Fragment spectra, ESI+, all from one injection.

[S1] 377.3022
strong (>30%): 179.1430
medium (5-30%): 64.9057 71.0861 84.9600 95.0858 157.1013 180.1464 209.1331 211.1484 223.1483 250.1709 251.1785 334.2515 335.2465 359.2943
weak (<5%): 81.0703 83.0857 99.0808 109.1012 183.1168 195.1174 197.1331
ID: By mass alone: 157.1013 C12H13+, 95.0858 C7H11+, 71.0861 C5H11+. RT = 24.2 min

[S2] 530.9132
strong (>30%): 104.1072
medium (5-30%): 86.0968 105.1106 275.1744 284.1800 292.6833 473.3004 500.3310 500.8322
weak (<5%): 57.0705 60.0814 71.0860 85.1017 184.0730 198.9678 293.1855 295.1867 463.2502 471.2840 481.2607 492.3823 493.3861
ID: By mass alone: 104.1072 C5H14NO+, 86.0968 C5H12N+. Often a marker: 104.1072 (choline); isomers are possible. RT = 24.3 min

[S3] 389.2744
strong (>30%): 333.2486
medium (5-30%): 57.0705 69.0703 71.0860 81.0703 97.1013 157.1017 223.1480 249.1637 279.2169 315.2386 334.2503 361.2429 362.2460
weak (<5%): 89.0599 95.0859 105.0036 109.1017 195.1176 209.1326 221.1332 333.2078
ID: Precursor loses C2H4 to 361.2429. By mass alone: 157.1017 C12H13+, 97.1013 C7H13+, 81.0703 C6H9+, 71.0860 C5H11+, 69.0703 C5H9+, 57.0705 C4H9+. RT = 24.2 min

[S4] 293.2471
strong (>30%): 67.0547 [C5H7+] 81.0702 [C6H9+] 95.0858 [C7H11+] 109.1014 [C8H13+] 243.2105 [C18H27+ loss of CH6O2] 261.2210 [C18H29O+ loss of CH4O] 293.2474 [C19H33O2+ precursor]
medium (5-30%): 93.0701 [C7H9+] 107.0858 [C8H11+] 121.1012 [C9H13+] 123.1168 [C9H15+] 135.1168 [C10H15+] 137.1323 [C10H17+] 149.0960 [C10H13O+] 149.1322 [C11H17+] 151.1480 [C11H19+] 159.1167 [C12H15+] 163.1115 [C11H15O+] 163.1483 [C12H19+] 177.1272 [C12H17O+] 177.1635 [C13H21+] 219.2103 [C16H27+ loss of C3H6O2]
ID: A weak lead: FA 18:3 methyl ester, C19H32O2, [M+H]+. Confidence 0.52. RT = 24.2 min

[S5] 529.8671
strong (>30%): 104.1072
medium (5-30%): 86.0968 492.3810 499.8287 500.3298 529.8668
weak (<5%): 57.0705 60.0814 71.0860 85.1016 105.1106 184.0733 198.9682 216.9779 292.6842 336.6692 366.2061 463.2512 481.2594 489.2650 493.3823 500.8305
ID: By mass alone: 104.1072 C5H14NO+, 86.0968 C5H12N+. Often a marker: 104.1072 (choline); isomers are possible. RT = 24.3 min

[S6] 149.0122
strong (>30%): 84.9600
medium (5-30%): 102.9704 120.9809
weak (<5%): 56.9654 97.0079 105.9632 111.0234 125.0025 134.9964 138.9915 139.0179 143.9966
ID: Reads as calcium adduct ion (CaC3H9O4+). Confidence 0.72. RT = 24.3 min

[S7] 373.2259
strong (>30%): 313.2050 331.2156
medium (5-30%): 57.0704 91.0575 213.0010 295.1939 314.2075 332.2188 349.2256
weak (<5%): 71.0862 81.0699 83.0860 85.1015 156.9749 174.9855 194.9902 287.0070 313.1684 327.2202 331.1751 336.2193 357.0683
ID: Candidate ion formulas, none certain: C17H33N4O3S+ (63% of fragment height). Precursor loses C2H2O to 331.2156, C2H4O2 to 313.2050. By mass alone: 57.0704 C4H9+. RT = 24.2 min

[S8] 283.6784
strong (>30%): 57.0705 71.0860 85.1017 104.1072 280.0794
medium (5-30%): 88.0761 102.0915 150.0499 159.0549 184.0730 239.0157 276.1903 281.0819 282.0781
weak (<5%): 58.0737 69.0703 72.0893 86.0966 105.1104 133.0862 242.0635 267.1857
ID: By mass alone: 71.0860 C5H11+, 57.0705 C4H9+. RT = 24.3 min

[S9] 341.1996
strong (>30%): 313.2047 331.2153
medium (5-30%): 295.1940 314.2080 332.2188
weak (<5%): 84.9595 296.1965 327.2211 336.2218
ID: Precursor loses CO to 313.2047, CH2O2 to 295.1940. RT = 24.2 min

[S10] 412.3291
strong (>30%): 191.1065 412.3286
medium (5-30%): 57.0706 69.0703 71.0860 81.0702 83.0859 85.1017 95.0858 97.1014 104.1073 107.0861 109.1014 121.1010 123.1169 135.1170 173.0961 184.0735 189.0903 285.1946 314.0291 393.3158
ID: Ion formula probably C28H43O2+. The selected precursor is its M+1 isotope peak. Confidence 0.84. RT = 24.3 min

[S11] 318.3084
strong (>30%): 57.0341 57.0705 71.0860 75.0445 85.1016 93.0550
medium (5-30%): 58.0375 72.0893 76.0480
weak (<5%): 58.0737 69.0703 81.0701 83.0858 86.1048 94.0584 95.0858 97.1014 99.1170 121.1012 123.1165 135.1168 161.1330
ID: A weak lead: MG O-16:0, C19H40O3, [M+H]+. The selected precursor is its M+1 isotope peak. Confidence 0.69. RT = 24.2 min

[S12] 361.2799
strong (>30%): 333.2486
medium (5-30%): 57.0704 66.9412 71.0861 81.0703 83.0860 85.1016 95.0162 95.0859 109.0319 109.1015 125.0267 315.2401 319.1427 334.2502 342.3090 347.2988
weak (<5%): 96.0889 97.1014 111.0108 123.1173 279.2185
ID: Precursor loses C2H4 to 333.2486. By mass alone: 109.1015 C8H13+, 95.0859 C7H11+, 85.1016 C6H13+, 83.0860 C6H11+, 81.0703 C6H9+, 71.0861 C5H11+, 57.0704 C4H9+. RT = 24.2 min

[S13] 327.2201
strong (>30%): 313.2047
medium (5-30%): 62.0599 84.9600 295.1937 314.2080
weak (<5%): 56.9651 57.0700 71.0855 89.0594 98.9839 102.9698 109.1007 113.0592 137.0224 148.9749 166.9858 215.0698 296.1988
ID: Precursor loses CH4O to 295.1937. By mass alone: 62.0599 C2H8NO+. RT = 24.2 min

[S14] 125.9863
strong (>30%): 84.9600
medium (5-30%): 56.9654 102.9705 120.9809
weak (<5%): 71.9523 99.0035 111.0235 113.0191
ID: Reads as calcium adduct ion (CaC3H4NO2+). Confidence 0.65. RT = 24.2 min

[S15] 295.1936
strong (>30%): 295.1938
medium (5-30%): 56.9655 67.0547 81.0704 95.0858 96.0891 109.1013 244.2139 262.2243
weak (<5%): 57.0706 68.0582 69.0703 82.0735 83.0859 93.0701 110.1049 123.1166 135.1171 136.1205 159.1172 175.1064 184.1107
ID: By mass alone: 159.1172 C12H15+, 135.1171 C10H15+, 123.1166 C9H15+, 109.1013 C8H13+, 95.0858 C7H11+, 93.0701 C7H9+, 83.0859 C6H11+, 81.0704 C6H9+, 69.0703 C5H9+, 67.0547 C5H7+, 57.0706 C4H9+. RT = 24.2 min

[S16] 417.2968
strong (>30%): 385.2709 [C23H38NaO3+ loss of CH4O] 417.2967 [C24H42NaO4+ precursor]
medium (5-30%): 386.2746
weak (<5%): 57.0704 67.9381 67.9414 69.0704 71.0858 81.0702 86.0967 95.0858 104.1071 184.0734 228.9783 275.1746 284.1798 292.6833 293.6845 324.0184 387.2865 [C23H40NaO3+ loss of CH2O] 389.2400 399.3264
ID: Ion C24H42NaO4+, likely [M+Na]+ of C24H42O4; structure open. Confidence 0.86. RT = 24.3 min

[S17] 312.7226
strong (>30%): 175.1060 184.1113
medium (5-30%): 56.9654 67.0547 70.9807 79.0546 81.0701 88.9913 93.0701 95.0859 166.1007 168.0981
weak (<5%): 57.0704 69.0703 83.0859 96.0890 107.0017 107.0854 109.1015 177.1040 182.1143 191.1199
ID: By mass alone: 95.0859 C7H11+, 93.0701 C7H9+, 81.0701 C6H9+, 79.0546 C6H7+, 67.0547 C5H7+. RT = 24.2 min

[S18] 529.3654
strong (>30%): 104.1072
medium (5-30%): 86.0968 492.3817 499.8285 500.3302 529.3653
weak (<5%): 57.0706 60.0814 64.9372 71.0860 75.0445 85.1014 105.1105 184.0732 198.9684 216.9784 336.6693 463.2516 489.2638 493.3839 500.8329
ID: By mass alone: 104.1072 C5H14NO+, 86.0968 C5H12N+. Often a marker: 104.1072 (choline); isomers are possible. RT = 24.3 min

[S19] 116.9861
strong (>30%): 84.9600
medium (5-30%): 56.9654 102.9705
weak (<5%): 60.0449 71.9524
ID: Reads as inorganic or metal-containing ion. Confidence 0.80. RT = 24.2 min

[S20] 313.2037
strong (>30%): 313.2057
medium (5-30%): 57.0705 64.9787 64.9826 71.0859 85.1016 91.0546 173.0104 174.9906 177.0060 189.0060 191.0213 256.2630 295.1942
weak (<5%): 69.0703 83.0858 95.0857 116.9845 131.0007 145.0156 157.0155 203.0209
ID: Candidate ion formulas, none certain: C16H30N2O2P+ (62% of fragment height). If right, neutral C16H29N2O2P, [M+H]+. Assuming C16H30N2O2P+: fragment formulas: 157.0155 C5H6N2O2P+, 145.0156 C4H6N2O2P+, 131.0007 C3H4N2O2P+, 116.9845 C2H2N2O2P+, 64.9787 H2O2P+. Precursor loses H2O to 295.1942. RT = 24.2 min

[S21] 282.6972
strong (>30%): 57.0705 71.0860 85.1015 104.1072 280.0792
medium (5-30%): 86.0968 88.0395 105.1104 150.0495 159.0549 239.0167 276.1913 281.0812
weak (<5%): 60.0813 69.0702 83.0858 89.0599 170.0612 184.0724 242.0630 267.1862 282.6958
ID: By mass alone: 71.0860 C5H11+, 57.0705 C4H9+. RT = 24.3 min

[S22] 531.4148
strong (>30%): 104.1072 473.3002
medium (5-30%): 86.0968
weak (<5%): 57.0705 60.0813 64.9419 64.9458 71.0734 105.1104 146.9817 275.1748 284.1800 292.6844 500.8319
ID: By mass alone: 104.1072 C5H14NO+, 86.0968 C5H12N+. Often a marker: 104.1072 (choline); isomers are possible. RT = 24.3 min

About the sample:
Source: Pavona decussata
Mass spectrometer: ThermoTM Q-ExactiveTM mass spectrometer
Preparation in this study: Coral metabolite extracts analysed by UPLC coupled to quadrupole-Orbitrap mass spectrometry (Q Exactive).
Material: coral
Study: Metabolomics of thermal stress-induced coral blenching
